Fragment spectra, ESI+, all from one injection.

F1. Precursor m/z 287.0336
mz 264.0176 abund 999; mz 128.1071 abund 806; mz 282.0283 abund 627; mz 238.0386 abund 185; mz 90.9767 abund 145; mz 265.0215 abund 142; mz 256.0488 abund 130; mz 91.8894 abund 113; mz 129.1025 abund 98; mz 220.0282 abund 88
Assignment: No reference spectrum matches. Formula: undetermined. It comes off at 118 s.

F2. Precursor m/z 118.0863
mz 118.0863 abund 999 precursor; mz 91.0541 abund 165; mz 72.0810 abund 65 C4H10N+ loss of CH2O2; mz 59.0733 abund 65; mz 58.0655 abund 56 C3H8N+ loss of C2H4O2; mz 100.1120 abund 18
Assignment: Composition C5H12NO2+; not identified further. Estimated probability 1.00. It comes off at 67 s.

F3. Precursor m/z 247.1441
mz 188.0709 abund 999 C11H10NO2+ loss of C3H9N; mz 60.0812 abund 749 C3H10N+; mz 146.0602 abund 630 C9H8NO+; mz 224.9271 abund 454; mz 124.0871 abund 363; mz 189.0742 abund 194; mz 247.1441 abund 108 precursor; mz 84.9597 abund 82; mz 206.9168 abund 78; mz 217.1379 abund 73
Assignment: Tentatively Hypaphorine, C[N+](C)(C)C(Cc1c[nH]c2ccccc12)C(=O)O (C14H19N2O2, [M]+). A better scan would help confirm this. Estimated probability 0.60. It comes off at 92 s.
Structure candidates for C14H19N2O2 [M]+, most likely first: Hypaphorine, C[N+](C)(C)C(Cc1c[nH]c2ccccc12)C(=O)O 60%; none of these 40%

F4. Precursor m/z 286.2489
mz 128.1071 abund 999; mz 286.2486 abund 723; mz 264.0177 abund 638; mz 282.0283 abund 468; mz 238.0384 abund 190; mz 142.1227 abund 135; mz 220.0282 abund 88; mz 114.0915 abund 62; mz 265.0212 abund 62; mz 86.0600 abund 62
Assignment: Best ion formula, uncertain: C15H32N3O2+. A better scan would help confirm this. It comes off at 114 s.

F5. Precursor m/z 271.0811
mz 128.1071 abund 999; mz 114.0914 abund 841; mz 165.0546 abund 512 C9H9O3+; mz 225.0756 abund 324 C11H13O5+ loss of CH2O2; mz 235.0597 abund 273 C12H11O5+ loss of 2 H2O; mz 183.0656 abund 269 C9H11O4+ loss of C3H4O3; mz 207.0652 abund 249 C11H11O4+ loss of CH2O2 + H2O; mz 84.9597 abund 197; mz 151.0390 abund 196 C8H7O3+; mz 253.0703 abund 190 C12H13O6+ loss of H2O
Assignment: C12H15O7+; most likely C12H14O7 as [M+H]+. No structure assigned. Estimated probability 0.80. It comes off at 53 s.

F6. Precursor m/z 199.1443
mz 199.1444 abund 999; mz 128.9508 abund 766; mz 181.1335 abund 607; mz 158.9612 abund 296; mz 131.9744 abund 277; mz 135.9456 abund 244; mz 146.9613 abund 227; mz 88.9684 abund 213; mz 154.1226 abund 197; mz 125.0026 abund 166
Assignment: Composition C10H19N2O2+; not identified further. This ion alone may not settle the call. Much of the strong signal is not assigned to this ion. It comes off at 112 s.

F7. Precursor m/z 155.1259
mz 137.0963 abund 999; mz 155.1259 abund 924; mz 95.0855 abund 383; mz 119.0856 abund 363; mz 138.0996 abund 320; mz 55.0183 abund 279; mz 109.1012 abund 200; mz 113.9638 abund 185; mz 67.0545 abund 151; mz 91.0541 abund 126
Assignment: Likely gabapentin, NCC1(CC(=O)O)CCCCC1 (C9H17NO2, [M+H-H2O]+). What was isolated is the M+1 isotope of that ion. Estimated probability 0.76. It comes off at 71 s.

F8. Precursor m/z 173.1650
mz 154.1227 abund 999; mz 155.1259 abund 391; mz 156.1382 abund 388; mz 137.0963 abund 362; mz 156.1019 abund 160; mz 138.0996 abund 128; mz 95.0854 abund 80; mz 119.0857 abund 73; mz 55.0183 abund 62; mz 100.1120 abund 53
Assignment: Best ion formula, uncertain: C9H21N2O+. The call may need more than this one scan. Much of the strong signal is not assigned to this ion. It comes off at 86 s.

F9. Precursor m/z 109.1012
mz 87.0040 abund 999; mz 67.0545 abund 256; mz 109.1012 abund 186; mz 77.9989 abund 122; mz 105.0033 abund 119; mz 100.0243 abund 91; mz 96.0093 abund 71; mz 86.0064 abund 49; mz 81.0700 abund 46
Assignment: Composition C8H13+; not identified further. Possibly formed in the source. Much of the strong signal is not assigned to this ion. It comes off at 68 s.

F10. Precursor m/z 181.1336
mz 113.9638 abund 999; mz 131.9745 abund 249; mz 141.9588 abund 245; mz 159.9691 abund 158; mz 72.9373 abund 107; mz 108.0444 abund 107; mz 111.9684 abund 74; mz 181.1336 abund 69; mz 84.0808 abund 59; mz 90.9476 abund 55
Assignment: Composition C10H17N2O+; not identified further. Possibly formed in the source. Much of the strong signal is not assigned to this ion. It comes off at 55 s.

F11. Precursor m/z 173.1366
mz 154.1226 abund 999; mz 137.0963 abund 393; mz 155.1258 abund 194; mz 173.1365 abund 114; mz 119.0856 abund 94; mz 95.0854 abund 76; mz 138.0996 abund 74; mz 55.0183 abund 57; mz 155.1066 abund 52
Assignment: Likely gabapentin, NCC1(CC(=O)O)CCCCC1 (C9H17NO2, [M+H]+). Likely class: Carboxylic acids and derivatives. What was isolated is the M+1 isotope of that ion. Estimated probability 0.82. It comes off at 73 s.

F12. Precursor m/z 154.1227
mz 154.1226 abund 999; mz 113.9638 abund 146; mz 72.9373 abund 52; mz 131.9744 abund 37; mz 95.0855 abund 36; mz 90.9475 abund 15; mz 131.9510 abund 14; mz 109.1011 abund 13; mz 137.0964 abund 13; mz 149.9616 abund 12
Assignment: Reads as inorganic or metal-containing ion. Estimated probability 0.80. It comes off at 103 s.

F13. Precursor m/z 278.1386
mz 191.0705 abund 999 C11H11O3+ loss of C4H9NO; mz 278.1384 abund 741 precursor; mz 124.0395 abund 619 C6H6NO2+; mz 95.0855 abund 341 C7H11+; mz 119.0857 abund 206 C9H11+; mz 137.0964 abund 89 C9H13O+; mz 93.0699 abund 85 C7H9+; mz 80.9480 abund 80; mz 109.1011 abund 75 C8H13+; mz 163.0751 abund 56 C10H11O2+
Assignment: C15H20NO4+; most likely C15H19NO4 as [M+H]+. No structure assigned. Estimated probability 0.84. It comes off at 132 s.

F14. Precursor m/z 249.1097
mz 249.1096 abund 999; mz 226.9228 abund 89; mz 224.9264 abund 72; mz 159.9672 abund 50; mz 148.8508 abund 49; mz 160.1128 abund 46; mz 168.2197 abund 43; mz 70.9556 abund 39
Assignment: Composition C12H18NaO4+; not identified further. This ion alone may not settle the call. It comes off at 125 s.

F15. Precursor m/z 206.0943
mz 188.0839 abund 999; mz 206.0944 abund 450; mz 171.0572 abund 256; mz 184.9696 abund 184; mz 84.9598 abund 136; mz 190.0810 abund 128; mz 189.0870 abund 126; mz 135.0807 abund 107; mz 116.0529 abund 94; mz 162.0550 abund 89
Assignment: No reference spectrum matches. Ranked ion formulas (unconfirmed): C9H17ClNO2+, score 0.16. Losses from the precursor: H2O to 188.0839, H2O + NH3 to 171.0572. By mass alone: 135.0807 C9H11O+. It comes off at 83 s.

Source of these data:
Organism: Homo sapiens
Instrument: Q Exactive
Preparation in this study: Stool extracts, untargeted LC-MS/MS on a Q Exactive, positive mode, 2 µL injection; samples run in two plates with blanks and QC mixes.
Method: positive mode, Q Exactive
Clinical group: schizophrenia
Material: stool
Project: Schizophrenia and aging study
